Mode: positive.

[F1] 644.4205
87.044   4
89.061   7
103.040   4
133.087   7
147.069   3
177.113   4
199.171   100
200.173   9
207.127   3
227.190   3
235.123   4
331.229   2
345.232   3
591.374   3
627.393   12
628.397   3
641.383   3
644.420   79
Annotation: Best ion formula, uncertain: C30H62NO13+. A better scan would help confirm this. Observed at 5.7 min.

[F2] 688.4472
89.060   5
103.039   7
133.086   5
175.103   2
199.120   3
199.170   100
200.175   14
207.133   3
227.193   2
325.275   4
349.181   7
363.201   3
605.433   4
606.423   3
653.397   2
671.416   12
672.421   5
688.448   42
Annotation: Best ion formula, uncertain: C32H66NO14+. A better scan would help confirm this. Observed at 5.7 min.

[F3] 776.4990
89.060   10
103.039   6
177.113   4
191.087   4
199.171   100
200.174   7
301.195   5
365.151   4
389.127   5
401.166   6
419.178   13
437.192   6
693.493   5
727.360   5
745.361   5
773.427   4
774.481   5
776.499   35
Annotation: Best ion formula, uncertain: C36H74NO16+. Observed at 5.7 min.

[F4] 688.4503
89.060   10 = C4H9O2+
103.046   5
133.089   6
147.067   8
199.169   100 = C12H23O2+
200.177   19
221.133   5 = C17H17+
239.157   5
252.170   6
265.173   6
349.184   11 = C16H29O8+
363.199   6 = C17H31O8+
500.847   6
605.416   7
671.422   8 = C32H63O14+ loss of NH3
672.446   5
685.404   6
688.442   57 = C32H66NO14+ (precursor)
Annotation: Best ion formula, uncertain: C32H66NO14+. A better scan would help confirm this. (p = 0.80). Observed at 5.7 min.

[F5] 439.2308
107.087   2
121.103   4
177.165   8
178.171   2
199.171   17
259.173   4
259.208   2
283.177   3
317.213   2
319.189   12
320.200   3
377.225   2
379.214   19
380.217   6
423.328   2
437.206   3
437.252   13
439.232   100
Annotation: Best ion formula, uncertain: C21H36NaO8+. A better scan would help confirm this. Observed at 5.7 min.

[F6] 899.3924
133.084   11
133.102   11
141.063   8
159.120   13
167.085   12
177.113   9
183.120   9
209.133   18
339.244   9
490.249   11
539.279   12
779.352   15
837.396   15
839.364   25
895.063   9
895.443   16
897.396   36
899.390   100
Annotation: Best ion formula, uncertain: C41H64NaO20+. A better scan would help confirm this. Observed at 5.7 min.

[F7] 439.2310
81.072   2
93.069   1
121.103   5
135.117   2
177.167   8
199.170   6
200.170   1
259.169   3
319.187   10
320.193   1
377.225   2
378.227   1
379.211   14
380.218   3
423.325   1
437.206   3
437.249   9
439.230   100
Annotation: Best ion formula, uncertain: C21H36NaO8+. A better scan would help confirm this. Observed at 5.7 min.

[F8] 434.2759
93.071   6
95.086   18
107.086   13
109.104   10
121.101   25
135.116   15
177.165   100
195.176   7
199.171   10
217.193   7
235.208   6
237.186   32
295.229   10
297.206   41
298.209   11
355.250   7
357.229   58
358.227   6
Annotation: Composition C21H40NO8+; not identified further. A better scan would help confirm this. Observed at 5.7 min.

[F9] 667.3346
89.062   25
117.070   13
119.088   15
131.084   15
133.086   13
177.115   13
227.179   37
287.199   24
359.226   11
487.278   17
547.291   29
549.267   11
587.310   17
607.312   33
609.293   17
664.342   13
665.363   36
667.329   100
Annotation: Best ion formula, uncertain: C32H52NaO13+. A better scan would help confirm this. Observed at 5.7 min.

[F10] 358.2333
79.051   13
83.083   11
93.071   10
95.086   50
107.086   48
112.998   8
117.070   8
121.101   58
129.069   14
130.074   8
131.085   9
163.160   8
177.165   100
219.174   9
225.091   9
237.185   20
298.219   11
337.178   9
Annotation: Best ion formula, uncertain: C21H32N3S+. A better scan would help confirm this. Observed at 5.7 min.

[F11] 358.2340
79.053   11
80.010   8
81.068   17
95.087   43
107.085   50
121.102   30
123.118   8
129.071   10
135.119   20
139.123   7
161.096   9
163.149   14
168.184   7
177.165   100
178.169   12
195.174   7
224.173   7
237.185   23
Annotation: Fragments with one fitting formula: 139.123 C8H15N2+, 121.102 C9H13+, 107.085 C8H11+. Observed at 5.7 min.

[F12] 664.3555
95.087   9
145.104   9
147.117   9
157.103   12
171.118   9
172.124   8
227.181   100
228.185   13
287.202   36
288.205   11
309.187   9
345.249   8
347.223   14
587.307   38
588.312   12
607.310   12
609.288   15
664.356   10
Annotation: Best ion formula, uncertain: C31H54NO14+. Another ion of the same compound would help confirm this. Observed at 5.7 min.

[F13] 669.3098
119.086   3 = C9H11+
133.103   3
177.117   3
199.169   4 = C12H23O2+
227.181   12
228.183   7
287.202   5
369.203   3 = C21H30NaO4+
429.222   4 = C23H34NaO6+
489.235   3
547.286   4
549.264   8 = C27H42NaO10+
550.275   3
607.309   3 = C30H48NaO11+ loss of CH2O3
609.288   20 = C29H46NaO12+ loss of C2H4O2
610.296   9
667.331   21
669.309   100 = C31H50NaO14+ (precursor)
Annotation: Best ion formula, uncertain: C31H50NaO14+. (p = 0.71). Observed at 5.7 min.

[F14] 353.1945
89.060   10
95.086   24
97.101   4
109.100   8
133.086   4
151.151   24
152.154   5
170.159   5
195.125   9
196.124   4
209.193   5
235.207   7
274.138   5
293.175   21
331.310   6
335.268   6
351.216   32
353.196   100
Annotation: Fragments with one fitting formula: 109.100 C8H13+, 97.101 C7H13+, 95.086 C7H11+, 89.060 C4H9O2+. Observed at 5.7 min.

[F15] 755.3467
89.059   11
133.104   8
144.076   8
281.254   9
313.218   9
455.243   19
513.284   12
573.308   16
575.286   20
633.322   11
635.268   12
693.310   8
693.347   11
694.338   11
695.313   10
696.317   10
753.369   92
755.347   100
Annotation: Best ion formula, uncertain: C35H56NaO16+. Another ion of the same compound would help confirm this. Observed at 5.7 min.

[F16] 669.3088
89.060   4 = C4H9O2+
129.071   3
133.100   2
145.104   3
227.179   11 = C17H23+
228.185   5
287.204   3
369.209   3 = C16H33O9+
429.233   5 = C18H37O11+
489.245   4 = C25H38NaO8+
549.271   11 = C29H41O10+
550.272   4
589.309   5
607.308   6 = C30H48NaO11+ loss of CH2O3
609.287   21 = C29H46NaO12+ loss of C2H4O2
610.288   6
667.327   24
669.311   100 = C31H50NaO14+ (precursor)
Annotation: Best ion formula, uncertain: C31H50NaO14+. (p = 0.71). Observed at 5.8 min.

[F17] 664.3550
95.084   9
145.102   9 = C11H13+
147.118   7
157.102   10
171.117   11 = C13H15+
185.132   8 = C14H17+
227.180   100 = C17H23+
228.182   10
287.203   17
347.224   18 = C24H29NO+•
525.305   8 = C28H45O9+
527.290   10
549.268   8 = C29H41O10+
587.305   62 = C29H47O12+ loss of C2H7NO2
588.313   20 = C29H48O12+•
607.310   9
661.417   10
664.353   13 = C31H54NO14+ (precursor)
Annotation: Best ion formula, uncertain: C31H54NO14+. Another ion of the same compound would help confirm this. (p = 0.81). Observed at 5.8 min.

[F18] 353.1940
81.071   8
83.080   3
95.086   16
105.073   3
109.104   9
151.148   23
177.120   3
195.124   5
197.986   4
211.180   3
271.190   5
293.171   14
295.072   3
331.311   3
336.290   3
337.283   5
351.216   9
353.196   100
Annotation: Fragments with one fitting formula: 151.148 C11H19+, 95.086 C7H11+, 81.071 C6H9+. Observed at 5.8 min.

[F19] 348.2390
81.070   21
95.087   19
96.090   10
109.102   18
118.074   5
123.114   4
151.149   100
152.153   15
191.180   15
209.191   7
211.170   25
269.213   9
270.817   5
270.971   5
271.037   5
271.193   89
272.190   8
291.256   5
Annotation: Best ion formula, uncertain: C17H34NO6+. A better scan would help confirm this. Observed at 5.8 min.

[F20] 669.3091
89.060   3 = C4H9O2+
129.070   3 = C10H9+
145.103   6
227.180   15 = C17H23+
228.184   5
229.187   3
287.205   4
489.254   5 = C20H41O13+
490.252   3 = C25H39NaO8+•
547.290   3
549.272   11
550.276   3
607.310   5 = C30H48NaO11+ loss of CH2O3
608.299   3
609.289   20
610.292   6
667.333   22
669.310   100 = C31H50NaO14+ (precursor)
Annotation: Best ion formula, uncertain: C31H50NaO14+. (p = 0.71). Observed at 5.8 min.

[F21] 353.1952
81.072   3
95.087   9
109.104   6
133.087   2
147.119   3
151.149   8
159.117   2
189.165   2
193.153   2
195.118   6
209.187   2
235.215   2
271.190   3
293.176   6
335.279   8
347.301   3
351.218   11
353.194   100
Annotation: Best ion formula, uncertain: C17H30NaO6+. A better scan would help confirm this. Observed at 5.8 min.

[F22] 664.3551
95.085   10 = C7H11+
129.068   10
143.089   10
145.101   20 = C11H13+
157.100   13 = C12H13+
173.131   9 = C13H17+
185.132   11 = C14H17+
227.180   100 = C17H23+
228.183   22
287.201   25 = C19H27O2+
347.224   12 = C24H29NO+•
487.274   9 = C21H43O12+
527.288   10
585.337   12
587.308   54 = C29H47O12+ loss of C2H7NO2
588.314   27
607.307   12
664.358   21 = C31H54NO14+ (precursor)
Annotation: Best ion formula, uncertain: C31H54NO14+. Another ion of the same compound would help confirm this. (p = 0.77). Observed at 5.8 min.

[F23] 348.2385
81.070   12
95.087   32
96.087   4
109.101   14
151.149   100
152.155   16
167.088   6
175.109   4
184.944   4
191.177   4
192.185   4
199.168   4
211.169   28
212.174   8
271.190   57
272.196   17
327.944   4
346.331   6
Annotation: Best ion formula, uncertain: C17H34NO6+. A better scan would help confirm this. Observed at 5.8 min.

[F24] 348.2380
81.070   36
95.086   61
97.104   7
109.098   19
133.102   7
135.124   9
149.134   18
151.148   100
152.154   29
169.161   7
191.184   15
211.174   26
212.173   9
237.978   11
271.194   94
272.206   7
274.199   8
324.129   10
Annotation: Best ion formula, uncertain: C17H34NO6+. A better scan would help confirm this. Much of the strong signal is not assigned to this ion. Observed at 5.8 min.

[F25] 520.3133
109.101   21 = C8H13+
119.087   21
133.101   24
135.119   17
147.117   22 = C11H15+
203.181   94
204.183   22
261.221   25 = C18H29O+
263.203   63
321.241   26 = C20H33O3+
323.224   68 = C22H29NO+•
381.264   39 = C22H37O5+
383.242   35 = C21H35O6+
384.249   23 = C21H36O6+•
441.282   40 = C24H41O7+ loss of CH5NO3
443.264   100 = C23H39O8+ loss of C2H7NO2
463.269   30
520.313   22 = C25H46NO10+ (precursor)
Annotation: Composition C25H46NO10+; not identified further. A better scan would help confirm this. (p = 0.93). Observed at 5.8 min.

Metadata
Species: Homo sapiens
Acquired on: maXis impact HD
Sample: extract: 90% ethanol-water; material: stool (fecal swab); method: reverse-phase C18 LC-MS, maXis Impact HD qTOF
Project: American Gut Phase 1 - Metabolomics
Tags: human, stool, fecal, metabolome
